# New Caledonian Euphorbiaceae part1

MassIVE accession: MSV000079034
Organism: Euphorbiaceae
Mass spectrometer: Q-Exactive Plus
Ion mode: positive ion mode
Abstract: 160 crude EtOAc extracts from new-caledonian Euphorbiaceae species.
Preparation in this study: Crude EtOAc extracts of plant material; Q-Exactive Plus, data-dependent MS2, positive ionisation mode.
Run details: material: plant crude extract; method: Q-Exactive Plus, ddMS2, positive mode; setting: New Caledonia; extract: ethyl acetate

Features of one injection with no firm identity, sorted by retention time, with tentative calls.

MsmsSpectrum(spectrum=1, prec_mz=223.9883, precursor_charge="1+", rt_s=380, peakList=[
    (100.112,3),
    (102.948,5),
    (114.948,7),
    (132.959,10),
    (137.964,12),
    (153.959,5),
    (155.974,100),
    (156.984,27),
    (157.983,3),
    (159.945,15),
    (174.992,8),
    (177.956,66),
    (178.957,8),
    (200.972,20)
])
Likely inorganic or metal-containing ion. Estimated probability 0.80.

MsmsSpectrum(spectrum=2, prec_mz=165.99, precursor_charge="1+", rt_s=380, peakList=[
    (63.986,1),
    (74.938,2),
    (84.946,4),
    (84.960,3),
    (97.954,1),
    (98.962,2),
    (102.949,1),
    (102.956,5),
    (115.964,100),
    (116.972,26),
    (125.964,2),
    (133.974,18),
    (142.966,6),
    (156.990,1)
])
Likely inorganic or metal-containing ion. Estimated probability 0.80.

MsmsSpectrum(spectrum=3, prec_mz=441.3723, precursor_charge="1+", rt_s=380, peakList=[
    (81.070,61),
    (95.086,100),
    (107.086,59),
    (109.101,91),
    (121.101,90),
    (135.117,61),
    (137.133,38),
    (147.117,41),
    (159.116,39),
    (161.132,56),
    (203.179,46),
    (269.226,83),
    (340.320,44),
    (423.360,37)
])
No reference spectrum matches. No formula scored well. Low-mass fragments fit 159.116 C12H15+, 147.117 C11H15+, 137.133 C10H17+, 109.101 C8H13+, 107.086 C8H11+, 95.086 C7H11+, 81.070 C6H9+.

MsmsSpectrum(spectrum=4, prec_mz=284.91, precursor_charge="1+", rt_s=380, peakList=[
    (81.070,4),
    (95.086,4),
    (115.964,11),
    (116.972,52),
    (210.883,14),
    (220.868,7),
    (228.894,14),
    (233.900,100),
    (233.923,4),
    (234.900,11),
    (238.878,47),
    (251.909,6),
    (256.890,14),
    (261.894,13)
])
Likely inorganic or metal-containing ion. Estimated probability 0.80.

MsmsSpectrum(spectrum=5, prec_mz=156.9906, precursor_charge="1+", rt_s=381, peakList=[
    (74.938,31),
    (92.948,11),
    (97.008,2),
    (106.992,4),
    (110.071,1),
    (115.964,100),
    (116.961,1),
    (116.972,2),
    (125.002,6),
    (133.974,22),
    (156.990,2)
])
Likely inorganic or metal-containing ion. Estimated probability 0.80.

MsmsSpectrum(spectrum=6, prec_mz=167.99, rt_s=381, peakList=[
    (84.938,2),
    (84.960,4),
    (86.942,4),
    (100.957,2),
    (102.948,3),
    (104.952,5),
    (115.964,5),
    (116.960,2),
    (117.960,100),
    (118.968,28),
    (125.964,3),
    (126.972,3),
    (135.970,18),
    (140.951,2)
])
Likely inorganic or metal-containing ion. Estimated probability 0.80.

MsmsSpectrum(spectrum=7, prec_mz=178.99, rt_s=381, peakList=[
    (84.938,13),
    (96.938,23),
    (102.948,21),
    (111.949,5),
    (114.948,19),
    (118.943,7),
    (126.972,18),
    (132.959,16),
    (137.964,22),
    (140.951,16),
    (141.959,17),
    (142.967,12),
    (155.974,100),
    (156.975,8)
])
Likely inorganic or metal-containing ion. Estimated probability 0.80.

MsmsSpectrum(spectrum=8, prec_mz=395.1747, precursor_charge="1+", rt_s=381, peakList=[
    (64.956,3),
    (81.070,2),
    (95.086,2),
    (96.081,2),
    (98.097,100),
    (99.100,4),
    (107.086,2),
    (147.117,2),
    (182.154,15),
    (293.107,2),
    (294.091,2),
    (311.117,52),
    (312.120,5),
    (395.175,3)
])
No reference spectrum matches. No formula scored well. Low-mass fragments fit 98.097 C6H12N+.

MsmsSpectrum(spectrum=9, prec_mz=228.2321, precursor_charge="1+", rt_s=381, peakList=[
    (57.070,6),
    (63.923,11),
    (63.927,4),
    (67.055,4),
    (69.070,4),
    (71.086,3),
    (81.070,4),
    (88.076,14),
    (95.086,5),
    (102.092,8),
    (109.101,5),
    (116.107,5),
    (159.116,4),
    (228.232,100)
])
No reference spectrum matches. No formula scored well. Low-mass fragments fit 116.107 C6H14NO+, 102.092 C5H12NO+, 88.076 C4H10NO+, 71.086 C5H11+, 69.070 C5H9+, 57.070 C4H9+.

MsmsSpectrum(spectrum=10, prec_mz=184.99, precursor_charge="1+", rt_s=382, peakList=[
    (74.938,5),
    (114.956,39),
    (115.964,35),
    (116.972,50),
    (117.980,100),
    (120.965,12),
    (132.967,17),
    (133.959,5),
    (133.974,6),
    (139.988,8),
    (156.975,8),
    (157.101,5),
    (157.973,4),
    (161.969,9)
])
Likely inorganic or metal-containing ion. Estimated probability 0.80.

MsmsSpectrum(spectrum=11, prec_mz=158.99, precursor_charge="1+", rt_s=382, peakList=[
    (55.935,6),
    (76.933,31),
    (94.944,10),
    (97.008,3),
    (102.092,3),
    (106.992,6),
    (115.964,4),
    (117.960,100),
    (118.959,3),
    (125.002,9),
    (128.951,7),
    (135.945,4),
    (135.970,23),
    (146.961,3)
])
Likely inorganic or metal-containing ion. Estimated probability 0.80.

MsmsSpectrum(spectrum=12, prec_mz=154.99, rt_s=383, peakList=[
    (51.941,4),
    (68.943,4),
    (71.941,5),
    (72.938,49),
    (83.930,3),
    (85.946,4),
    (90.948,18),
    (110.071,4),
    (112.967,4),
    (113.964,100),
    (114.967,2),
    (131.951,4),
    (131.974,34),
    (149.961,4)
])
Likely inorganic or metal-containing ion. Estimated probability 0.80.

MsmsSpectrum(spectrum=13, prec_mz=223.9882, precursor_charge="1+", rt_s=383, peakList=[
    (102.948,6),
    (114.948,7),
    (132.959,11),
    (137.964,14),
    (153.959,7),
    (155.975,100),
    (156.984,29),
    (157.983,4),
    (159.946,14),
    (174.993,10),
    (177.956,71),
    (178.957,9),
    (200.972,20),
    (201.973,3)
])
Likely inorganic or metal-containing ion. Estimated probability 0.80.

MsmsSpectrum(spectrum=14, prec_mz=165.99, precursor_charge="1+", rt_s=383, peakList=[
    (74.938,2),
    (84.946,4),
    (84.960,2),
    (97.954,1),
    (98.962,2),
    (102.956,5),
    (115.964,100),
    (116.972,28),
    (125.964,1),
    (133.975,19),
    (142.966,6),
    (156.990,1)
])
Likely inorganic or metal-containing ion. Estimated probability 0.80.

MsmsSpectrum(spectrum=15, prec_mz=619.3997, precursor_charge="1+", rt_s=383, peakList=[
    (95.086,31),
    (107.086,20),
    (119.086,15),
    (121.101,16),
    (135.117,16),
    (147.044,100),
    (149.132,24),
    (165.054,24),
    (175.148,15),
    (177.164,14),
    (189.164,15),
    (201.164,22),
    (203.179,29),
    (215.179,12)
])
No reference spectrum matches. No formula scored well. Low-mass fragments fit 149.132 C11H17+, 119.086 C9H11+, 107.086 C8H11+, 95.086 C7H11+.

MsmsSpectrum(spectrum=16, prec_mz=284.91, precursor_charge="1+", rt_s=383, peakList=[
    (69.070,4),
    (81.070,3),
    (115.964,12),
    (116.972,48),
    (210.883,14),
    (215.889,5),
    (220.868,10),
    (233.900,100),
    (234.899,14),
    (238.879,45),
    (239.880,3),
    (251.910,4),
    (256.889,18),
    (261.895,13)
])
Likely inorganic or metal-containing ion. Estimated probability 0.80.

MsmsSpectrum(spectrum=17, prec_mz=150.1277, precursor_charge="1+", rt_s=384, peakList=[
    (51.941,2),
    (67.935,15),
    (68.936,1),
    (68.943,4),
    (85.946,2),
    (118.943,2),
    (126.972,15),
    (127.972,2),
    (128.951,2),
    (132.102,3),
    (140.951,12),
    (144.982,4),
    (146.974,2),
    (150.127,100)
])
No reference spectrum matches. No formula scored well.

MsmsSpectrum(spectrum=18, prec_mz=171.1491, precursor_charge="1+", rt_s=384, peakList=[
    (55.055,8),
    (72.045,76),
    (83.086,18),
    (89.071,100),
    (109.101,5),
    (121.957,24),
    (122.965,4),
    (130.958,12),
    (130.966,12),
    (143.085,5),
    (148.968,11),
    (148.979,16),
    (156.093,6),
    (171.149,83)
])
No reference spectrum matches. No formula scored well. Low-mass fragments fit 89.071 C3H9N2O+, 83.086 C6H11+, 72.045 C3H6NO+, 55.055 C4H7+.

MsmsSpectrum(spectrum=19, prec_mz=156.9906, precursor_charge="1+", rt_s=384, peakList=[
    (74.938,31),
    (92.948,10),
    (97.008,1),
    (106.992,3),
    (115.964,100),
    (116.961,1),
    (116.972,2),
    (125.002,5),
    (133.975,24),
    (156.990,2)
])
Likely inorganic or metal-containing ion. Estimated probability 0.80.

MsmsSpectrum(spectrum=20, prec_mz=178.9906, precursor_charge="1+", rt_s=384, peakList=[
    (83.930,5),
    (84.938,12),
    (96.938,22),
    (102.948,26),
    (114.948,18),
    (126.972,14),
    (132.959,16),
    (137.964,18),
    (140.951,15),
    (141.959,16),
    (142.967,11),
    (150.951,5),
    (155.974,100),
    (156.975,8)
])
Likely inorganic or metal-containing ion. Estimated probability 0.80.

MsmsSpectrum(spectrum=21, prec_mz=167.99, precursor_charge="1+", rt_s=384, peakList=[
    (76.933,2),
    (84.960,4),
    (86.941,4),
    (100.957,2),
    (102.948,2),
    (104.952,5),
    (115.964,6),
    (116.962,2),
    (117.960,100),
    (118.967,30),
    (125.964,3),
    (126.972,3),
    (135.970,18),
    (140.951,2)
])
Likely inorganic or metal-containing ion. Estimated probability 0.80.

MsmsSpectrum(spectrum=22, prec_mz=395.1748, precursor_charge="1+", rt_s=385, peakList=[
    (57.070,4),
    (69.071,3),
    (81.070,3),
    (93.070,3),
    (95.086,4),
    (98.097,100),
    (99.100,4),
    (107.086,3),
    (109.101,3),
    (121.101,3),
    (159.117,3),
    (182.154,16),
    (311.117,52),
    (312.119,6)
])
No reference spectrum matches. No formula scored well. Low-mass fragments fit 98.097 C6H12N+.

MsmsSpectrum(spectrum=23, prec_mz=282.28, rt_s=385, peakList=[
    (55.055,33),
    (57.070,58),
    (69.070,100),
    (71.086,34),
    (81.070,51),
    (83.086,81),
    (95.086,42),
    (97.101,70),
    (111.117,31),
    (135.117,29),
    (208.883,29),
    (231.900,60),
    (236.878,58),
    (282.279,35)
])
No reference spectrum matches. No formula scored well. Low-mass fragments fit 111.117 C8H15+, 97.101 C7H13+, 95.086 C7H11+, 83.086 C6H11+, 81.070 C6H9+, 71.086 C5H11+, 69.070 C5H9+, 57.070 C4H9+, 55.055 C4H7+.

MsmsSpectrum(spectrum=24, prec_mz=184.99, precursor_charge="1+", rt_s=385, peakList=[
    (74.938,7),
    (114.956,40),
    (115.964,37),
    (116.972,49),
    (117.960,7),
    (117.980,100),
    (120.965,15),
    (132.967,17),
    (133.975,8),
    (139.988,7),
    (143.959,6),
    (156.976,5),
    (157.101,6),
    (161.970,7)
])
Likely inorganic or metal-containing ion. Estimated probability 0.80.

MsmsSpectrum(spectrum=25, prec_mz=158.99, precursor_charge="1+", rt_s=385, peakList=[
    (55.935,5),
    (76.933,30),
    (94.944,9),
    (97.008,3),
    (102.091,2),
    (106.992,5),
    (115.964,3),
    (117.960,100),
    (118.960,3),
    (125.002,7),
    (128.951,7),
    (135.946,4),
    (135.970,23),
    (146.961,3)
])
Likely inorganic or metal-containing ion. Estimated probability 0.80.

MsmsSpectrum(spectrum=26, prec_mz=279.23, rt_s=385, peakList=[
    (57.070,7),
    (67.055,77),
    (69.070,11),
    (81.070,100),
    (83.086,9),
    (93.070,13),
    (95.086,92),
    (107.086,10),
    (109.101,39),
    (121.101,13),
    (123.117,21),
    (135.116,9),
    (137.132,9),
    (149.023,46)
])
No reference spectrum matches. No formula scored well. Low-mass fragments fit 137.132 C10H17+, 123.117 C9H15+, 83.086 C6H11+, 69.070 C5H9+, 67.055 C5H7+, 57.070 C4H9+.

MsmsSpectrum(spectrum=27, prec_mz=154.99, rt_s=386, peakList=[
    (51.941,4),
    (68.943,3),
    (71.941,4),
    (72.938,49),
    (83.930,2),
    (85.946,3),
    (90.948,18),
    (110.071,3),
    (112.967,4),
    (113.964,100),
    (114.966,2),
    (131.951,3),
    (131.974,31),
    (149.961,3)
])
Likely inorganic or metal-containing ion. Estimated probability 0.80.

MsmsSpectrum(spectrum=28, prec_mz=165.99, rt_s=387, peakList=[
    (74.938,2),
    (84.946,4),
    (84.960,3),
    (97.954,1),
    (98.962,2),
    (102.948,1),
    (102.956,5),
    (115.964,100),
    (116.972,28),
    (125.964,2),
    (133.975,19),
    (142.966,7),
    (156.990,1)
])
Likely inorganic or metal-containing ion. Estimated probability 0.80.

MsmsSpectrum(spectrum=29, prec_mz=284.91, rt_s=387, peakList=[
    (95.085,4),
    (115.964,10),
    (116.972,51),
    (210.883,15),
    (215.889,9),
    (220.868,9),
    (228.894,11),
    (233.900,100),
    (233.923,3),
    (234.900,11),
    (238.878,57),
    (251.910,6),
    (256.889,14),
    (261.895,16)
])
Likely inorganic or metal-containing ion. Estimated probability 0.80.
